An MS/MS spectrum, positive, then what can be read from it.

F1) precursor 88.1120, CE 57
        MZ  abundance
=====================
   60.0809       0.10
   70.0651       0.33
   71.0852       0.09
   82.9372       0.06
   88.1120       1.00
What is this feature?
The ion is C5H14N+. It comes off at 322 s.

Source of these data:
Instrument: Thermo Q Exactive HF hybrid Orbitrap
Run type: blank
Title: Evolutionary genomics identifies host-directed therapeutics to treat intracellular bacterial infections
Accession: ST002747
